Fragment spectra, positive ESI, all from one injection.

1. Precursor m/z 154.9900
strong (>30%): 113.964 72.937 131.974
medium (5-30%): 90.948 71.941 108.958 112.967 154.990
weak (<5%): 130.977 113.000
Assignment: Likely inorganic or metal-containing ion. Confidence 0.80. Retention 495 s.

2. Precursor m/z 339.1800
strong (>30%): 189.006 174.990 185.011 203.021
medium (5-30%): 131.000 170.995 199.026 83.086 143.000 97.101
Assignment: Ion formula probably C18H27O6+. The call may need more than this one scan. Much of the strong signal is not assigned to this ion. Retention 500 s.

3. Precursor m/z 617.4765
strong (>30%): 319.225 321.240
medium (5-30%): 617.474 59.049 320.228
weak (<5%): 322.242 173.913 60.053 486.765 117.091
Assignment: Likely formula C36H66O6 ([M+Na]+, ion C36H66NaO6+). Confidence 0.76. Retention 504 s.
Fragment ions: 59.049 = C3H7O+; 319.225 = C18H32NaO3+; 321.240 = C18H34NaO3+; 617.474 = C36H66NaO6+ (precursor)

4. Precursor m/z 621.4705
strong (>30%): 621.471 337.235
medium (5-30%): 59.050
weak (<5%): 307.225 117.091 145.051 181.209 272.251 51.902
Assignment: Ion formula probably C35H66NaO7+. Retention 476 s.
Fragment ions: 59.050 = C3H7O+; 117.091 = C6H13O2+; 307.225 = C17H32NaO3+; 337.235 = C18H34NaO4+; 621.471 = C35H66NaO7+ (precursor)

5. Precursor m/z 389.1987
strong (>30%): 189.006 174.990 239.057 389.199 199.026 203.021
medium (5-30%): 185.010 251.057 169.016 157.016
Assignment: Likely metal adduct ion. Confidence 0.86. Retention 497 s.

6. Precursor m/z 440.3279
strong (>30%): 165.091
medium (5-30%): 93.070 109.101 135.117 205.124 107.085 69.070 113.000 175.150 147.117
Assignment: By mass alone: 147.117 C11H15+, 135.117 C10H15+, 109.101 C8H13+, 107.085 C8H11+, 93.070 C7H9+, 69.070 C5H9+. No formula scored well. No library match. Retention 480 s.

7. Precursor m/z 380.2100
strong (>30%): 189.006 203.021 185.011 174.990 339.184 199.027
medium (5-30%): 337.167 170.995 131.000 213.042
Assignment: Likely metal adduct ion. Confidence 0.87. Retention 499 s.

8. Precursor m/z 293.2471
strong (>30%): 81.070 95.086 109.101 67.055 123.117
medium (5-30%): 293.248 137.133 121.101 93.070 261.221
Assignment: Tentatively the lipid FA 18:3 methyl ester (C19H32O2, [M+H]+). Confidence 0.59. Retention 506 s.
Fragment ions: 67.055 = C5H7+; 81.070 = C6H9+; 93.070 = C7H9+; 95.086 = C7H11+; 109.101 = C8H13+; 121.101 = C9H13+; 123.117 = C9H15+; 137.133 = C10H17+; 261.221 = C18H29O+ (loss of CH4O); 293.248 = C19H33O2+ (precursor)

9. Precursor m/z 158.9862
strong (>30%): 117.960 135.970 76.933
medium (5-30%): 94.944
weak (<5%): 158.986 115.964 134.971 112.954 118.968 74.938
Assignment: Likely inorganic or metal-containing ion. Confidence 0.80. Retention 482 s.

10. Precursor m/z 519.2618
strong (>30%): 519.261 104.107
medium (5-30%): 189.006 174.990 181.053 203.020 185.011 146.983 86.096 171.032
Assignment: By mass alone: 104.107 C5H14NO+, 86.096 C5H12N+. No formula scored well. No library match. Retention 499 s.

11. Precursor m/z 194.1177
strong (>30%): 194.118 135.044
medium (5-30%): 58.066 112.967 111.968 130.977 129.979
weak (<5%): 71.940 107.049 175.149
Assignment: Likely formula C11H16NO2 ([M]+, ion C11H16NO2+). Confidence 0.73. Retention 479 s.
Fragment ions: 58.066 = C3H8N+; 107.049 = C7H7O+ (loss of C4H9NO); 135.044 = C8H7O2+ (loss of C3H9N); 194.118 = C11H16NO2+ (precursor)
Structure candidates for C11H16NO2 [M]+, most likely first: (4-carboxyphenyl)methyl-trimethylazanium, C[N+](C)(C)Cc1ccc(C(=O)O)cc1: 51%; none of these: 49%

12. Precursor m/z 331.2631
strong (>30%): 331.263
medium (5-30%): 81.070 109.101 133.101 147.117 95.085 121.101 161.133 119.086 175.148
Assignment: Tentatively the lipid FA 22:4;O (C22H36O3, [M+H-H2O]+). Confidence 0.84. Retention 475 s.
Fragment ions: 81.070 = C6H9+; 95.085 = C7H11+; 109.101 = C8H13+; 119.086 = C9H11+; 121.101 = C9H13+; 133.101 = C10H13+; 147.117 = C11H15+; 161.133 = C12H17+; 175.148 = C13H19+; 331.263 = C22H35O2+ (precursor)

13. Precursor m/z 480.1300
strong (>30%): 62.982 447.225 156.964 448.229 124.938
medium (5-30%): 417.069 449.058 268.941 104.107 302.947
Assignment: By mass alone: 104.107 C5H14NO+. No formula scored well. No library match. Retention 500 s.

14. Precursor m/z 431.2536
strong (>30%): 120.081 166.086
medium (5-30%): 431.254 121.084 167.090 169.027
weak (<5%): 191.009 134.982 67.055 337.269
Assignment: Ion formula probably C24H35N2O5+. This scan alone may not settle the call. Confidence 0.83. Retention 495 s.
Fragment ions: 120.081 = C8H10N+; 166.086 = C9H12NO2+; 431.254 = C24H35N2O5+ (precursor)

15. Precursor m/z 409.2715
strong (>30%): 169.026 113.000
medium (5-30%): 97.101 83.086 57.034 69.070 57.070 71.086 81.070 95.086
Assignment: Likely formula C20H41O6P ([M+H]+, ion C20H42O6P+). Confidence 0.90. Retention 494 s.
Fragment ions: 57.034 = C3H5O+; 57.070 = C4H9+; 69.070 = C5H9+; 71.086 = C5H11+; 81.070 = C6H9+; 83.086 = C6H11+; 95.086 = C7H11+; 97.101 = C7H13+; 113.000 = CH6O4P+; 169.026 = C4H10O5P+
Structure candidates for C20H41O6P [M+H]+, most likely first: CCCCCCCCCCCCCCCC1OCC(COP(=O)(O)OC)O1 (in silico): 19%; none of these: 81%

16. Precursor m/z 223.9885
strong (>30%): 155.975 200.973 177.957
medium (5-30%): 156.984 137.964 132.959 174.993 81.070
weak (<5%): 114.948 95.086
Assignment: Likely inorganic or metal-containing ion. Confidence 0.80. Retention 485 s.

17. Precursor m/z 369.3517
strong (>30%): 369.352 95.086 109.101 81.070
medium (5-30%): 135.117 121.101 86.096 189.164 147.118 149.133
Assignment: By mass alone: 149.133 C11H17+, 147.118 C11H15+, 135.117 C10H15+, 121.101 C9H13+, 109.101 C8H13+, 95.086 C7H11+, 86.096 C5H12N+, 81.070 C6H9+. No formula scored well. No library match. Retention 489 s.

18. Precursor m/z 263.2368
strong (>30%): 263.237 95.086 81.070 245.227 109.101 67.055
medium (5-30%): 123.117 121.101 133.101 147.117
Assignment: The ion is C18H31O+. Likely class: Fatty Acyls. Confidence 1.00. Retention 478 s.
Fragment ions: 67.055 = C5H7+; 81.070 = C6H9+; 95.086 = C7H11+; 109.101 = C8H13+; 121.101 = C9H13+; 123.117 = C9H15+; 133.101 = C10H13+; 147.117 = C11H15+; 245.227 = C18H29+ (loss of H2O); 263.237 = C18H31O+ (precursor)

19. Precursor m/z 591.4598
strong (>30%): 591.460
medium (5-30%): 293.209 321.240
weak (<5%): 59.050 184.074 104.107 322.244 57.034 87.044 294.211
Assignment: Ion formula probably C34H64NaO6+. This scan alone may not settle the call. Confidence 0.73. Retention 484 s.
Fragment ions: 57.034 = C3H5O+; 59.050 = C3H7O+; 87.044 = C4H7O2+; 293.209 = C16H30NaO3+; 321.240 = C18H34NaO3+; 591.460 = C34H64NaO6+ (precursor)
Structure candidates for C34H64O6 [M+Na]+, most likely first: 4,7-di(nonanoyloxy)heptyl nonanoate, CCCCCCCCC(=O)OCCCC(CCCOC(=O)CCCCCCCC)OC(=O)CCCCCCCC: 10%; none of these: 90%

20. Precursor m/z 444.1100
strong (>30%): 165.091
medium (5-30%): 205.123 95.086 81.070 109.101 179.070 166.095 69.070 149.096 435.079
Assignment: By mass alone: 165.091 C10H13O2+, 149.096 C10H13O+, 109.101 C8H13+, 95.086 C7H11+, 81.070 C6H9+, 69.070 C5H9+. No formula scored well. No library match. Retention 500 s.

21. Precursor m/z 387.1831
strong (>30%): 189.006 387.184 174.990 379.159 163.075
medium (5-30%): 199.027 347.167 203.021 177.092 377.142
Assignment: No formula scored well. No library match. Retention 476 s.

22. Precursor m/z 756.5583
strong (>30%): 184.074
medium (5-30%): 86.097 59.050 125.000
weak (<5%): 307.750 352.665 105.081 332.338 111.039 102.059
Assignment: By mass alone: 86.097 C5H12N+, 59.050 C3H7O+. No formula scored well. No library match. Retention 488 s.

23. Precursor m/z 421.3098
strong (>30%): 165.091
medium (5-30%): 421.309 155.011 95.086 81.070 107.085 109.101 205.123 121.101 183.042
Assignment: Ion formula probably C29H41O2+. This scan alone may not settle the call. Confidence 0.75. Retention 480 s.
Fragment ions: 81.070 = C6H9+; 95.086 = C7H11+; 107.085 = C8H11+; 109.101 = C8H13+; 121.101 = C9H13+; 165.091 = C10H13O2+; 205.123 = C13H17O2+; 421.309 = C29H41O2+ (precursor)
Structure candidates, most likely first: CC(C)=CCCC(C)=CC=CC(C)=CC=CC1(C)CCc2c(C)c(O)c(C)c(C)c2O1 as [M+H]+: 12%; COc1cc(C)c(OC)c(CC=C(C)CC(O)C=C(C)CCC=C(C)C(O)CC=C(C)C)c1 as [M+H-2H2O]+ (in silico): 3%; none of these: 85%

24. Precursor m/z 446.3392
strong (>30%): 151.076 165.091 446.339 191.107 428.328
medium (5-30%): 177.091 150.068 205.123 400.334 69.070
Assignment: Neutral losses: CH2O2 to 400.334. Tentative formulas, best first: C24H49NO4P+ 0.55; C26H44N3O3+ 0.41. The first would be C24H48NO4P as [M+H]+. Under C24H49NO4P+: fragment formulas: 428.328 C24H47NO3P+, 69.070 C5H9+. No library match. Retention 493 s.

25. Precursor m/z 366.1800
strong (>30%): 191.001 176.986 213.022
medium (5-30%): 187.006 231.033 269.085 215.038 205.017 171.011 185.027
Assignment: Likely calcium adduct ion: CaC14H32NO7+. Confidence 0.66. Retention 485 s.

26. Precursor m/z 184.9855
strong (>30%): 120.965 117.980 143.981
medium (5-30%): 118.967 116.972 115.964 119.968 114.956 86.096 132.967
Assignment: Likely inorganic or metal-containing ion. Confidence 0.80. Retention 497 s.

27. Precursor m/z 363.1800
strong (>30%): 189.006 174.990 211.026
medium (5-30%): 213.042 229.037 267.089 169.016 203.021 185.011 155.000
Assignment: Likely metal adduct ion. Confidence 0.86. Retention 484 s.

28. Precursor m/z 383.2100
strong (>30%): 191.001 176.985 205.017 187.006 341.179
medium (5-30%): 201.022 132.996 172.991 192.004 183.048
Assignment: Tentative formulas, best first: C17H35O7S+ 0.58. The first would be C17H34O7S as [M+H]+. Under C17H35O7S+: fragments: 205.017 C7H9O5S+, 201.022 C8H9O4S+, 191.001 C6H7O5S+, 187.006 C7H7O4S+, 183.048 C9H11O2S+, 176.985 C5H5O5S+, 172.991 C6H5O4S+, 132.996 C4H5O3S+. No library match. Retention 500 s.

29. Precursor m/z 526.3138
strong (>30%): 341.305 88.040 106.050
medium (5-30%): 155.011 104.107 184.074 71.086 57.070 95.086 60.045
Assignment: Tentatively the lipid LPS 18:0 (C24H48NO9P, [M+H]+). Confidence 0.92. Retention 475 s.
Fragment ions: 57.070 = C4H9+; 60.045 = C2H6NO+; 71.086 = C5H11+; 88.040 = C3H6NO2+; 95.086 = C7H11+; 104.107 = C5H14NO+; 106.050 = C3H8NO3+; 155.011 = C3H8O5P+; 184.074 = C5H15NO4P+; 341.305 = C21H41O3+

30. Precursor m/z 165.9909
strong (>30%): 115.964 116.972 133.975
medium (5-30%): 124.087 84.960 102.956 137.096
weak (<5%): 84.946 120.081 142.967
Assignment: Likely inorganic or metal-containing ion. Confidence 0.80. Retention 483 s.

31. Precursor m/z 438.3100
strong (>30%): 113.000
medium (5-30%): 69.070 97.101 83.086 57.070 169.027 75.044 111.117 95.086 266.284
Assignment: By mass alone: 111.117 C8H15+, 97.101 C7H13+, 95.086 C7H11+, 83.086 C6H11+, 75.044 C3H7O2+, 69.070 C5H9+, 57.070 C4H9+. No formula scored well. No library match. Retention 486 s.

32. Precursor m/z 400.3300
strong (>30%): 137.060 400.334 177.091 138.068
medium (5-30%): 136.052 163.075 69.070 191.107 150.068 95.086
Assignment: By mass alone: 95.086 C7H11+, 69.070 C5H9+. No formula scored well. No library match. Retention 489 s.

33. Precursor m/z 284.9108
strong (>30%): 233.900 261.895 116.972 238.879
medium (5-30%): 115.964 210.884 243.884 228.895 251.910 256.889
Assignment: Likely inorganic or metal-containing ion. Confidence 0.80. Retention 475 s.

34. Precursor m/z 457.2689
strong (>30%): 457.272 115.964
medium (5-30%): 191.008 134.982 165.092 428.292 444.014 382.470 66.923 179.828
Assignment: Likely formula C22H43O6P ([M+Na]+, ion C22H43NaO6P+). This scan alone may not settle the call. Confidence 0.76. Retention 479 s.
Fragment ions: 134.982 = CH5NaO4P+; 165.092 = C10H13O2+; 191.008 = C4H9NaO5P+; 457.272 = C22H43NaO6P+ (precursor)

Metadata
Sample origin: Mus musculus
MS platform: Q Exactive
Study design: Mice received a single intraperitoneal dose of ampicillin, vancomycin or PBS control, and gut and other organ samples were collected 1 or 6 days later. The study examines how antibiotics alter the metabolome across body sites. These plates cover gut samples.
Sample: material: colon; extract: methanol-water (1:1); method: reverse phase C18, positive ESI, Q Exactive
Title: ABX 3D Mouse Plates 1-16
Tags: 3DMouse
